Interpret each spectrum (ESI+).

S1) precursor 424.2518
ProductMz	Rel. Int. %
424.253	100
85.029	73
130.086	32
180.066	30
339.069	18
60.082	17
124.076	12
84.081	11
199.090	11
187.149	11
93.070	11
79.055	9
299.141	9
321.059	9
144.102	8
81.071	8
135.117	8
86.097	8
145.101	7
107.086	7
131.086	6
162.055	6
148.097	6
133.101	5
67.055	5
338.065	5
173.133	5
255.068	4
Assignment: Candidate ion formulas, none certain: C23H38NO4S+ 0.81. If right, neutral C23H37NO4S, [M+H]+. Assuming C23H38NO4S+: main product ions: 255.068 C12H15O4S+, 187.149 C14H19+, 180.066 C9H10NO3+, 173.133 C13H17+, 162.055 C9H8NO2+, 148.097 C6H14NO3+, 145.101 C11H13+, 144.102 C7H14NO2+, 135.117 C10H15+, 133.101 C10H13+, 131.086 C10H11+, 130.086 C6H12NO2+, 124.076 C7H10NO+, 107.086 C8H11+, 93.070 C7H9+, 86.097 C5H12N+, 85.029 C4H5O2+, 84.081 C5H10N+, 81.071 C6H9+, 79.055 C6H7+, 67.055 C5H7+, 60.082 C3H10N+. Retention time: 3.6 min.

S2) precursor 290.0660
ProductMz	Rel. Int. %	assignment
290.066	100	C14H12NO6+ precursor
272.055	65	C14H10NO5+ (loss of H2O)
254.045	18	C14H8NO4+ (loss of 2 H2O)
123.117	16
81.071	13
244.136	7
169.122	6
67.055	5	C5H7+
272.131	4
109.102	3
151.112	2
Assignment: Ion formula probably C14H12NO6+. Retention time: 3.4 min.
Candidates for C14H11NO6 [M+H]+, with the chance of each: Dianthramine, O=C(O)c1ccc(O)cc1Nc1cc(O)ccc1C(=O)O: 21% | something else: 79%

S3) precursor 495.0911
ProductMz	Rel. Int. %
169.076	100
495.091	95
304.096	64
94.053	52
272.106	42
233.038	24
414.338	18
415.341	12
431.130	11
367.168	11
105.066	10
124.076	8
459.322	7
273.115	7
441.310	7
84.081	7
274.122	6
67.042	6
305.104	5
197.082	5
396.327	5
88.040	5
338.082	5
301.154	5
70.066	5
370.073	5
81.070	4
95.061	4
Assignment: Low-mass fragments fit 124.076 C7H10NO+, 105.066 C3H9N2O2+, 84.081 C5H10N+. Retention time: 3.5 min.

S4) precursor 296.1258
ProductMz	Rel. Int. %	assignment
296.126	100	C16H19NNaO3+ precursor
85.029	70	C4H5O2+
250.155	67
124.076	28	C7H10NO+
125.084	15
179.082	14
93.071	13	C7H9+
94.053	13
165.066	11
81.070	10	C6H9+
91.055	8	C7H7+
107.086	8	C8H11+
197.093	7
278.249	7
109.102	7	C8H13+
79.055	7	C6H7+
135.081	6	C9H11O+
86.097	6	C5H12N+
67.055	5	C5H7+
119.086	5	C9H11+
277.218	5
105.071	5	C8H9+
60.081	4	C3H10N+
71.050	4	C4H7O+
Assignment: Tentatively O=C(C=CC=Cc1ccc(O)c(O)c1)N1CCCCC1 (C16H19NO3, [M+Na]+). This ion alone may not settle the call. Retention time: 3.6 min.

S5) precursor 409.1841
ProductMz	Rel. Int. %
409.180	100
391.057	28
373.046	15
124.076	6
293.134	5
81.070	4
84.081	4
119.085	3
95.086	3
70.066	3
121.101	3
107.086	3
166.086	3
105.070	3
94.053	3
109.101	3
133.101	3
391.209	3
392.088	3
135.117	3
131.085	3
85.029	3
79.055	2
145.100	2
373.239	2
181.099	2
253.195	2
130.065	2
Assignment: Low-mass fragments fit 135.117 C10H15+, 133.101 C10H13+, 130.065 C9H8N+, 124.076 C7H10NO+, 121.101 C9H13+, 119.085 C9H11+, 109.101 C8H13+, 107.086 C8H11+, 105.070 C8H9+, 95.086 C7H11+, 85.029 C4H5O2+, 84.081 C5H10N+, 81.070 C6H9+, 79.055 C6H7+, 70.066 C4H8N+. Retention time: 3.5 min.

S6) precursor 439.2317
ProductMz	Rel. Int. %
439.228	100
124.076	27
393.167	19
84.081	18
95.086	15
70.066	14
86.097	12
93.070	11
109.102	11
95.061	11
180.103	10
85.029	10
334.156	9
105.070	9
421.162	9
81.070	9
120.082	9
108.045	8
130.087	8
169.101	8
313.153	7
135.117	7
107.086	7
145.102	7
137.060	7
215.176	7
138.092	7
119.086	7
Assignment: Low-mass fragments fit 169.101 C13H13+, 145.102 C11H13+, 138.092 C8H12NO+, 135.117 C10H15+, 130.087 C6H12NO2+, 124.076 C7H10NO+, 120.082 C8H10N+, 119.086 C9H11+, 109.102 C8H13+, 108.045 C6H6NO+, 107.086 C8H11+, 105.070 C8H9+, 95.086 C7H11+, 95.061 C5H7N2+, 93.070 C7H9+, 86.097 C5H12N+, 85.029 C4H5O2+, 84.081 C5H10N+, 81.070 C6H9+, 70.066 C4H8N+. Possible markers: 120.082 (phenylalanine immonium), 86.097 (leucine or isoleucine immonium), 84.081 (lysine or pipecolate immonium). Retention time: 3.5 min.

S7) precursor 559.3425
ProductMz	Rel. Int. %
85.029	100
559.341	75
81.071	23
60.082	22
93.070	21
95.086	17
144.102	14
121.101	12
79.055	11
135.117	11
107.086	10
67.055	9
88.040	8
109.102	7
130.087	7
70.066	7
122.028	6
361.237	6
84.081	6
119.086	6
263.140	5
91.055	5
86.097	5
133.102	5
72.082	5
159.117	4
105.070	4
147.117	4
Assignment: Low-mass fragments fit 144.102 C7H14NO2+, 135.117 C10H15+, 130.087 C6H12NO2+, 121.101 C9H13+, 119.086 C9H11+, 109.102 C8H13+, 107.086 C8H11+, 95.086 C7H11+, 93.070 C7H9+, 91.055 C7H7+, 88.040 C3H6NO2+, 86.097 C5H12N+, 85.029 C4H5O2+, 84.081 C5H10N+, 81.071 C6H9+, 79.055 C6H7+, 67.055 C5H7+. Possible markers: 85.029 (the acylcarnitine marker). Retention time: 3.4 min.

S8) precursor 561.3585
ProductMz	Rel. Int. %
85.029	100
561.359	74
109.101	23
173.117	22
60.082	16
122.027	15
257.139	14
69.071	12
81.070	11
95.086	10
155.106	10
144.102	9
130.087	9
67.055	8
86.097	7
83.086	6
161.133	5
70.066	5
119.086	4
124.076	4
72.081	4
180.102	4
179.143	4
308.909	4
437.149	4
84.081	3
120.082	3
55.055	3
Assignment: Low-mass fragments fit 173.117 C9H17O3+, 161.133 C12H17+, 144.102 C7H14NO2+, 130.087 C6H12NO2+, 109.101 C8H13+, 95.086 C7H11+, 86.097 C5H12N+, 85.029 C4H5O2+, 83.086 C6H11+, 81.070 C6H9+, 69.071 C5H9+, 67.055 C5H7+. Possible markers: 85.029 (the acylcarnitine marker). Retention time: 3.5 min.

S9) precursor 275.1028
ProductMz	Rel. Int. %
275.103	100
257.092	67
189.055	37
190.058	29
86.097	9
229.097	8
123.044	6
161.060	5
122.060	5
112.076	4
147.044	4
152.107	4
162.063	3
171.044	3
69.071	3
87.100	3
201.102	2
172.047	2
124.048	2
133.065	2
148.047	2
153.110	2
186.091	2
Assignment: Mass differences fit H2O to 257.092, CH2O2 to 229.097. Low-mass fragments fit 123.044 C7H7O2+, 122.060 C7H8NO+, 112.076 C6H10NO+, 86.097 C5H12N+. Retention time: 3.6 min.

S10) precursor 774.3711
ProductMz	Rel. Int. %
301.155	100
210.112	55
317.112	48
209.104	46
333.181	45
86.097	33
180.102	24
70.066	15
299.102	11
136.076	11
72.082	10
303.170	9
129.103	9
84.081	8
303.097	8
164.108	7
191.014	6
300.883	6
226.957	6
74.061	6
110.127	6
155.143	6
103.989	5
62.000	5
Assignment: Low-mass fragments fit 136.076 C8H10NO+, 129.103 C6H13N2O+, 86.097 C5H12N+, 84.081 C5H10N+, 74.061 C3H8NO+, 72.082 C4H10N+, 70.066 C4H8N+. Possible markers: 86.097 (leucine or isoleucine immonium), 70.066 (proline immonium). Retention time: 3.4 min.

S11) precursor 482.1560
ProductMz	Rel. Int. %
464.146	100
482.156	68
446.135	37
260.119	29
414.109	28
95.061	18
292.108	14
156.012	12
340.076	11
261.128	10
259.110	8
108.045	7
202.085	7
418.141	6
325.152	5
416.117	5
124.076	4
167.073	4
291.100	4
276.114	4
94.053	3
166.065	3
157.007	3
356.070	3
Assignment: Mass differences fit H2O to 464.146, 2 H2O to 446.135. Low-mass fragments fit 108.045 C6H6NO+, 95.061 C5H7N2+. Retention time: 3.5 min.

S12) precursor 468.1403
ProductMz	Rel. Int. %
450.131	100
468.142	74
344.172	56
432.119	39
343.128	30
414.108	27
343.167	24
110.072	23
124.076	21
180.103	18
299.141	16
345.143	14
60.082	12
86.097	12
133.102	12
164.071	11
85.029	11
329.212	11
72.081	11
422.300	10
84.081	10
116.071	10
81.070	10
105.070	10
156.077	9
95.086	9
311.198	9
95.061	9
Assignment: Mass differences fit H2O to 450.131, 2 H2O to 432.119, 3 H2O to 414.108. Low-mass fragments fit 156.077 C6H10N3O2+, 133.102 C10H13+, 124.076 C7H10NO+, 116.071 C5H10NO2+, 110.072 C5H8N3+, 105.070 C8H9+, 95.086 C7H11+, 95.061 C5H7N2+, 86.097 C5H12N+, 85.029 C4H5O2+, 84.081 C5H10N+, 81.070 C6H9+, 72.081 C4H10N+, 60.082 C3H10N+. Possible markers: 110.072 (histidine immonium). Retention time: 3.4 min.

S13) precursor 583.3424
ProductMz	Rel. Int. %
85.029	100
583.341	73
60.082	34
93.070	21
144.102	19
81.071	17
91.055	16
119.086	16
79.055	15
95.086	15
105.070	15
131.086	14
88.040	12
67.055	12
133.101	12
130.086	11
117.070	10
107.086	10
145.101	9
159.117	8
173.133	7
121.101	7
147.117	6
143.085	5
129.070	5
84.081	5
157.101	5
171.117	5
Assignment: Low-mass fragments fit 173.133 C13H17+, 159.117 C12H15+, 147.117 C11H15+, 145.101 C11H13+, 144.102 C7H14NO2+, 143.085 C11H11+, 133.101 C10H13+, 131.086 C10H11+, 130.086 C6H12NO2+, 129.070 C10H9+, 121.101 C9H13+, 119.086 C9H11+, 117.070 C9H9+, 107.086 C8H11+, 105.070 C8H9+, 95.086 C7H11+, 93.070 C7H9+, 91.055 C7H7+, 88.040 C3H6NO2+, 85.029 C4H5O2+, 84.081 C5H10N+, 81.071 C6H9+, 79.055 C6H7+, 67.055 C5H7+. Possible markers: 91.055 (benzyl or tropylium), 85.029 (the acylcarnitine marker). Retention time: 3.5 min.

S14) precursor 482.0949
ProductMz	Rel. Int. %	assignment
482.095	100	C22H20N5O4S2+ precursor
260.118	83
95.061	58	C5H7N2+
292.108	41
261.127	36	C19H17O+
340.075	28	C17H14N3O3S+
156.012	24	C6H6NO2S+
259.111	24
276.113	17
291.100	16
108.045	13	C6H6NO+
416.119	12	C22H18N5O2S+ (loss of H2O2S)
167.073	12
157.007	11	C5H5N2O2S+
94.053	9	C5H6N2+•
356.070	9	C17H14N3O4S+
264.113	8
324.080	7
168.068	7
388.041	6	C17H14N3O4S2+ (loss of C5H6N2)
303.097	6
138.092	6	C8H12NO+
325.088	6
327.092	5	C16H15N4O2S+
180.102	5	C10H14NO2+
92.050	5	C6H6N+
182.085	4
124.076	4	C7H10NO+
Assignment: The ion is C22H20N5O4S2+. Retention time: 3.4 min.

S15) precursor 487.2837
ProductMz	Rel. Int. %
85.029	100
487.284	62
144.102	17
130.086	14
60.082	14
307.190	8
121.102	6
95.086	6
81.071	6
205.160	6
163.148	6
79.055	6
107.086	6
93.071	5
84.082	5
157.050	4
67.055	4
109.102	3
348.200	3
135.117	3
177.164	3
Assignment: Candidate ion formulas, none certain: C24H43N2O6S+ 0.52. Assuming C24H43N2O6S+: assigned ions: 307.190 C18H27O4+, 205.160 C14H21O+, 163.148 C12H19+, 157.050 C7H9O4+, 144.102 C7H14NO2+, 130.086 C6H12NO2+, 121.102 C9H13+, 107.086 C8H11+, 95.086 C7H11+, 93.071 C7H9+, 85.029 C4H5O2+, 84.082 C5H10N+, 81.071 C6H9+, 79.055 C6H7+, 67.055 C5H7+, 60.082 C3H10N+. Retention time: 3.6 min.

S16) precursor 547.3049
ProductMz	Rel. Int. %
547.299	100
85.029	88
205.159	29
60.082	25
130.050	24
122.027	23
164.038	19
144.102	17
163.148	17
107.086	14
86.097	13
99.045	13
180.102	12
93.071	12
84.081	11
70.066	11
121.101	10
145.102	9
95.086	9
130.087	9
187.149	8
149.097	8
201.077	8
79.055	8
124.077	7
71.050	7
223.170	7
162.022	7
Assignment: Low-mass fragments fit 163.148 C12H19+, 149.097 C10H13O+, 145.102 C11H13+, 144.102 C7H14NO2+, 130.087 C6H12NO2+, 130.050 C5H8NO3+, 121.101 C9H13+, 107.086 C8H11+, 99.045 C5H7O2+, 95.086 C7H11+, 93.071 C7H9+, 86.097 C5H12N+, 85.029 C4H5O2+, 84.081 C5H10N+, 79.055 C6H7+, 70.066 C4H8N+. Possible markers: 86.097 (leucine or isoleucine immonium), 85.029 (the acylcarnitine marker). Candidate ion formulas, none certain: C26H47N2O8S+ 0.47. Retention time: 3.4 min.

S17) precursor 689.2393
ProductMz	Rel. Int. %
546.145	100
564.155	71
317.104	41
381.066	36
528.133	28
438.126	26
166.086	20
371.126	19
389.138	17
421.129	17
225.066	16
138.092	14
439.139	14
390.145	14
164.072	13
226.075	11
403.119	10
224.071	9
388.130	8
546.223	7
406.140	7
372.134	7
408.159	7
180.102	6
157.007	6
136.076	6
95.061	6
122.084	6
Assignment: Low-mass fragments fit 138.092 C8H12NO+, 136.076 C8H10NO+. Retention time: 3.6 min.

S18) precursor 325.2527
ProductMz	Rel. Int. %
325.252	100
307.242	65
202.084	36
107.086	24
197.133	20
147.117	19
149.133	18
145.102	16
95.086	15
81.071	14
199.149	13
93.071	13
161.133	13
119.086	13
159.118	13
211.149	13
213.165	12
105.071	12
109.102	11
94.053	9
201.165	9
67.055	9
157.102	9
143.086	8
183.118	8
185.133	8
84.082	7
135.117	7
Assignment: Mass differences fit H2O to 307.242. Low-mass fragments fit 161.133 C12H17+, 159.118 C12H15+, 149.133 C11H17+, 147.117 C11H15+, 145.102 C11H13+, 143.086 C11H11+, 135.117 C10H15+, 119.086 C9H11+, 109.102 C8H13+, 107.086 C8H11+, 105.071 C8H9+, 95.086 C7H11+, 84.082 C5H10N+, 67.055 C5H7+. Retention time: 3.6 min.

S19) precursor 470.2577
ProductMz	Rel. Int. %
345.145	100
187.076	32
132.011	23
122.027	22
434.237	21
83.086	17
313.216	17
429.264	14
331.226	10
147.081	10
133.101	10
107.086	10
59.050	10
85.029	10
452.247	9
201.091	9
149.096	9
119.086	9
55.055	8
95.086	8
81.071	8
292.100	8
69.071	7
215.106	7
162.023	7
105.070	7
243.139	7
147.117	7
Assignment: Mass differences fit 2 H2O to 434.237. Low-mass fragments fit 149.096 C10H13O+, 147.117 C11H15+, 133.101 C10H13+, 119.086 C9H11+, 107.086 C8H11+, 105.070 C8H9+, 95.086 C7H11+, 85.029 C4H5O2+, 83.086 C6H11+, 81.071 C6H9+, 69.071 C5H9+, 59.050 C3H7O+, 55.055 C4H7+. Retention time: 3.6 min.

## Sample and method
Species: Homo sapiens
Instrument: Q Exactive
Study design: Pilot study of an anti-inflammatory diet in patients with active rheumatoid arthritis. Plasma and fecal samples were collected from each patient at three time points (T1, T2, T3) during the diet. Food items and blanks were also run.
Clinical group: rheumatoid arthritis
Treatment: anti-inflammatory diet
Method: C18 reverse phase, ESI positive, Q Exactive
Time: visit T3
Extract: methanol-water (1:1)
Material: feces
Dataset: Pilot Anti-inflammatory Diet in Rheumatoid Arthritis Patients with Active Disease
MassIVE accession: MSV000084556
